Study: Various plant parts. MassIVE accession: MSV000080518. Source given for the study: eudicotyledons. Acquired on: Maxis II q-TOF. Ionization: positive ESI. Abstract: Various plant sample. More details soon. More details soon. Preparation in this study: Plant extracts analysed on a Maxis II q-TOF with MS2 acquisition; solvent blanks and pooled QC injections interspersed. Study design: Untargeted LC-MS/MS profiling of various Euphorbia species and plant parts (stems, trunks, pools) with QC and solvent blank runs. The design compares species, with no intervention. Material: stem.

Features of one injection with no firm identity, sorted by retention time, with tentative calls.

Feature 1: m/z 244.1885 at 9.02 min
79.0580 (17)
83.0872 (27) C6H11+
91.0551 (14) C7H7+
93.0701 (17) C7H9+
95.0863 (30) C7H11+
105.0682 (16) C8H9+
107.0872 (34) C8H11+
121.1029 (19)
123.1158 (34) C9H15+
125.0981 (21)
128.1117 (24)
132.0910 (15)
163.1474 (52) C12H19+
173.1319 (28) C13H17+
181.1602 (62) C12H21O+
198.1867 (20) C12H24NO+
199.1973 (16)
209.1497 (37)
209.1847 (14)
226.1781 (100) C13H24NO2+
227.1644 (45) C13H23O3+
244.1877 (16) precursor
Identity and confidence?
Ion formula probably C13H26NO3+. Confidence 0.81.

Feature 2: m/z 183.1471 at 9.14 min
72.0832 (50)
84.0429 (4)
87.9822 (5)
90.9394 (4)
107.0836 (5) C8H11+
108.1042 (4)
112.9544 (4)
123.0953 (4)
124.0477 (3)
125.0238 (4)
125.0682 (4)
127.0142 (4)
133.0272 (3)
133.1189 (4)
136.8742 (4)
141.9531 (4)
141.9767 (5)
149.0500 (5)
156.1380 (100) C9H18NO+
165.0963 (3)
183.1489 (65) precursor
What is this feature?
Likely formula C10H18N2O ([M+H]+, ion C10H19N2O+). This scan alone may not settle the call. Confidence 0.90.

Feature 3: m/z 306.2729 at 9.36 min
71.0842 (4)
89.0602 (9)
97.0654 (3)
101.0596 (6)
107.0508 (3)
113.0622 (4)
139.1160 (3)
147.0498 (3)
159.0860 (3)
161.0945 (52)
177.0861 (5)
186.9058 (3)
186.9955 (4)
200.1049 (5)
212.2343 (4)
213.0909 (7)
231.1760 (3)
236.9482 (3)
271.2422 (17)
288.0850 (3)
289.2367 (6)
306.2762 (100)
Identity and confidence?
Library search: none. No confident formula. By mass alone: 89.0602 C4H9O2+, 71.0842 C5H11+. Commonly read as 89.0602 (polyethylene glycol unit), though other structures fit.

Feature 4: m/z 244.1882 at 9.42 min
79.0554 (16) C6H7+
81.0706 (32) C6H9+
93.0683 (10) C7H9+
95.0864 (17) C7H11+
97.0647 (15) C6H9O+
97.1017 (25) C7H13+
107.0831 (16)
111.0800 (11) C7H11O+
122.1128 (9)
125.0984 (9)
135.1171 (9) C10H15+
147.1185 (8)
149.1357 (9)
163.1459 (91) C12H19+
173.1354 (11)
181.1574 (100) C12H21O+
182.1607 (12)
198.1872 (24) C12H24NO+
209.1474 (11)
226.1772 (41) C13H24NO2+
227.1621 (24) C13H23O3+
244.1874 (36) precursor
Annotation?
Ion formula probably C13H26NO3+. This scan alone may not settle the call. Confidence 0.89.

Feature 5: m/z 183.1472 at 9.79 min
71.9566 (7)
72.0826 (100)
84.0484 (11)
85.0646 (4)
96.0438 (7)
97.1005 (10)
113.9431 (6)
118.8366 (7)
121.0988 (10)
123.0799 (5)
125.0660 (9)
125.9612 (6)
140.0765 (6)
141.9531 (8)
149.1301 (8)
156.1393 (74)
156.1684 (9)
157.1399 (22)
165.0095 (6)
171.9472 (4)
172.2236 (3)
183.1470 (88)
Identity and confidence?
Ion formula probably C10H19N2O+. This scan alone may not settle the call.

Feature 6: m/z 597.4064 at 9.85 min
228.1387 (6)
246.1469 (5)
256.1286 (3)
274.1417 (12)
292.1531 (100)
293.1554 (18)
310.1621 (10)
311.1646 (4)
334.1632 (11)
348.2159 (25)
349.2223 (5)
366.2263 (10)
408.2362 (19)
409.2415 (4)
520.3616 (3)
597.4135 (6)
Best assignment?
Ion formula probably C35H58NaO6+. This ion alone may not settle the call. Some main peaks are unassigned, so the spectrum may be mixed.

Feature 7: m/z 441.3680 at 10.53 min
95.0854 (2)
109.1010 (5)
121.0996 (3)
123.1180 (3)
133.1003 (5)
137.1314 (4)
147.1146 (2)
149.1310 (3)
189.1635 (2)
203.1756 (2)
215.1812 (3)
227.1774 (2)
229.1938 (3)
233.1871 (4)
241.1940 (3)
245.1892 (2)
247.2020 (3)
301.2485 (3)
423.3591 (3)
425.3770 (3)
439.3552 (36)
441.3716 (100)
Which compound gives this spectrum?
Ion formula probably C30H49O2+. This scan alone may not settle the call.

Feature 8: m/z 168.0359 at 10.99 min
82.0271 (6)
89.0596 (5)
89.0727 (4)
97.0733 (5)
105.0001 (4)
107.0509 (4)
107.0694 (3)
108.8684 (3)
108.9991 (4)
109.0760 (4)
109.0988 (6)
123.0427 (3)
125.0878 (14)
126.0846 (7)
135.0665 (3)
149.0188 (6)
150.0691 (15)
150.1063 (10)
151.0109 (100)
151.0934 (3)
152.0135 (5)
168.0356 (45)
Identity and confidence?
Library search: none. Tentative formulas, best first: C4H7N3NaO3+ 0.12.

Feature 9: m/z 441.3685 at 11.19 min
109.1043 (9)
121.1028 (4) C9H13+
123.1155 (6) C9H15+
147.1168 (5) C11H15+
151.1083 (14)
159.1146 (4) C12H15+
177.1611 (7)
191.1815 (4)
193.1565 (8) C13H21O+
201.1684 (3)
229.1923 (13) C17H25+
235.1663 (19) C15H23O2+
247.2073 (4) C17H27O+
257.2239 (5) C19H29+
281.2250 (5) C21H29+
299.2374 (6) C21H31O+
317.2470 (4) C21H33O2+
405.3509 (9) C30H45+
423.3604 (36) C30H47O+
424.3616 (5)
439.3653 (4)
441.3733 (100) precursor
Best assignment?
Ion formula probably C30H49O2+. Confidence 0.63.

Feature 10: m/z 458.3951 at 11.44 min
95.0870 (14) C7H11+
109.1012 (17) C8H13+
121.0997 (18) C9H13+
123.1174 (16) C9H15+
135.1174 (26) C10H15+
137.1301 (14)
149.1318 (22) C11H17+
157.0488 (23)
163.1460 (13) C12H19+
175.1466 (16) C13H19+
177.1627 (21) C13H21+
181.0480 (56)
191.1785 (26) C14H23+
193.1573 (11) C13H21O+
199.0597 (21)
217.1933 (13) C16H25+
231.2085 (12) C17H27+
255.1217 (64)
269.1740 (22)
311.1843 (58)
423.3609 (100) C30H47O+
424.3647 (32)
Best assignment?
Likely formula C30H48O2 ([M+NH4]+, ion C30H52NO2+). This scan alone may not settle the call. Confidence 0.91.

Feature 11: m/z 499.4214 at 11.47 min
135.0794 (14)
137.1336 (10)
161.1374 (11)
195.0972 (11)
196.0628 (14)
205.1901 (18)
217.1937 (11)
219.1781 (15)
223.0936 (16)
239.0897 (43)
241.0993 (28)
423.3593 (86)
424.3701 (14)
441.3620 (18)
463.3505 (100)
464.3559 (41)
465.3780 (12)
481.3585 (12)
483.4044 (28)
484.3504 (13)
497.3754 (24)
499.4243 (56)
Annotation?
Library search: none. No confident formula. By mass alone: 137.1336 C10H17+.

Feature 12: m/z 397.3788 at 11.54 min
81.0721 (6)
83.0863 (6) C6H11+
95.0852 (6) C7H11+
109.0995 (8) C8H13+
121.1023 (11) C9H13+
123.1170 (6) C9H15+
133.1057 (9)
135.1248 (5)
147.1183 (18) C11H15+
149.1327 (13) C11H17+
161.1297 (20)
163.1478 (7) C12H19+
175.1459 (9) C13H19+
189.1674 (8)
215.1770 (5) C16H23+
229.1970 (8) C17H25+
257.2260 (9) C19H29+
261.2583 (8) C19H33+
296.2911 (10)
335.2211 (4)
337.2704 (10)
397.3825 (100) precursor
What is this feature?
Ion formula probably C29H49+. This scan alone may not settle the call. Confidence 0.79.

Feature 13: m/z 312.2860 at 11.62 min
81.0705 (46) C6H9+
83.0871 (21) C6H11+
95.0862 (35) C7H11+
97.1038 (23)
109.1016 (21) C8H13+
121.1033 (24)
123.1153 (20) C9H15+
135.1151 (22) C10H15+
147.1130 (36)
151.1112 (35) C10H15O+
161.1313 (21) C12H17+
163.1469 (37) C12H19+
165.1309 (24)
167.1442 (19) C11H19O+
179.1423 (28)
179.1803 (20) C13H23+
181.1602 (21) C12H21O+
193.1590 (22)
245.2253 (88) C18H29+
246.2267 (33)
263.2374 (100) C18H31O+
264.2356 (22)
What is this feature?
Tentatively the lipid FA 18:2 methyl ester (C19H34O2, [M+NH4]+). This scan alone may not settle the call. Confidence 0.54.

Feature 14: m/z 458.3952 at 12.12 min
109.1025 (26) C8H13+
123.1167 (19) C9H15+
133.1009 (19) C10H13+
137.0966 (19) C9H13O+
145.1014 (13) C11H13+
149.1334 (17) C11H17+
151.1090 (12)
173.1329 (14) C13H17+
177.1617 (11) C13H21+
189.1633 (13) C14H21+
229.1957 (22) C17H25+
247.2061 (51) C17H27O+
259.2069 (24) C18H27O+
301.2498 (17) C21H33O+
421.3448 (48)
422.3530 (18)
423.3614 (87) C30H47O+
424.3635 (23)
439.3586 (70)
440.3591 (36)
441.3731 (100) C30H49O2+
442.3785 (27)
Identity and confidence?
Likely formula C30H48O2 ([M+NH4]+, ion C30H52NO2+). This scan alone may not settle the call. Confidence 0.92.

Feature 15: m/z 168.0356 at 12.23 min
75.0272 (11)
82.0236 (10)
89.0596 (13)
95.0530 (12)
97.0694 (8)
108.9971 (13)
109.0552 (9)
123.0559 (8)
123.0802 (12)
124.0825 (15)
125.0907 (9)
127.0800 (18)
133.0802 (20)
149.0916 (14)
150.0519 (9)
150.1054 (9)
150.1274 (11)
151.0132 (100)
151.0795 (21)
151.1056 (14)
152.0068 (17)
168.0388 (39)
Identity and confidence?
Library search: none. No confident formula.

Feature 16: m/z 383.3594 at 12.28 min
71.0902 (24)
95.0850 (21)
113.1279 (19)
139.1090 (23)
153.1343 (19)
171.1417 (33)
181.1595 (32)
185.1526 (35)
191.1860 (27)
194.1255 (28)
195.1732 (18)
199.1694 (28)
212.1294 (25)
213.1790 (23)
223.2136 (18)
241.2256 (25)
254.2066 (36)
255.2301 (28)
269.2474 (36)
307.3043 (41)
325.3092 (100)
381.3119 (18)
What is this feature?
Ion formula probably C23H47N2O2+. This ion alone may not settle the call. Some main peaks are unassigned, so the spectrum may be mixed.

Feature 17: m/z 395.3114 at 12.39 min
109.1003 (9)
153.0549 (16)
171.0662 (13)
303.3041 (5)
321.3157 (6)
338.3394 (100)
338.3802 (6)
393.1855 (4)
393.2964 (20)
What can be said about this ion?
Ion formula probably C24H43O4+. This scan alone may not settle the call. Some main peaks are unassigned, so the spectrum may be mixed.

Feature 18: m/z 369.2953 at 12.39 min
71.0878 (4)
99.0443 (20) C5H7O2+
113.1329 (3)
127.0388 (100) C6H7O3+
128.0431 (8)
129.0550 (7) C6H9O3+
145.0490 (29) C6H9O4+
257.1737 (6) C14H25O4+
What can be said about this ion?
Likely formula C22H40O4 ([M+H]+, ion C22H41O4+). Confidence 0.74.

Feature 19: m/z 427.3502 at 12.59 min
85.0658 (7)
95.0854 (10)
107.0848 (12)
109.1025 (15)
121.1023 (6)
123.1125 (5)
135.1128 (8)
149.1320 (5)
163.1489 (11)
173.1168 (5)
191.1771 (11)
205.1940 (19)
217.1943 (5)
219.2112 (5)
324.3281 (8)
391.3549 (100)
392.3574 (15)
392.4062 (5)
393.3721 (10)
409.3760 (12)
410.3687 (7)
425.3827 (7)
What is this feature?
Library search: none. Tentative formulas, best first: C24H47N2O4+ 0.23. By mass alone: 163.1489 C12H19+, 121.1023 C9H13+, 109.1025 C8H13+.

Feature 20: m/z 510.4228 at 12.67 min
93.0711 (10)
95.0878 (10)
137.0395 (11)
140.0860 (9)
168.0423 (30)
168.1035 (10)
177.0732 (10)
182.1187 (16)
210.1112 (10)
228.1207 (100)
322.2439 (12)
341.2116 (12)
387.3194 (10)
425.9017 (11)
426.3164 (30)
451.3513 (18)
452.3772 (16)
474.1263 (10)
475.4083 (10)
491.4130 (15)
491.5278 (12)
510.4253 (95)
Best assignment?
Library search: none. No confident formula. Mass differences fit C3H9N to 451.3513. By mass alone: 93.0711 C7H9+.

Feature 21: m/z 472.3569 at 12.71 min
153.0544 (6) C8H9O3+
171.0642 (100) C8H11O4+
172.0672 (9)
210.1122 (3)
283.1886 (17) C16H27O4+
284.1923 (3)
395.3133 (7) C24H43O4+
413.2641 (5)
What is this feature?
Ion formula probably C26H50NO6+. Confidence 0.69.

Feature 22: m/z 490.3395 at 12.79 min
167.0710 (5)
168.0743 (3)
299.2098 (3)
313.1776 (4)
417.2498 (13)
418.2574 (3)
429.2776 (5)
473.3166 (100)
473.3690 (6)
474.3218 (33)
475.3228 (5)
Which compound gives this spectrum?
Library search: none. Tentative formulas, best first: C31H44N3O2+ 0.38.
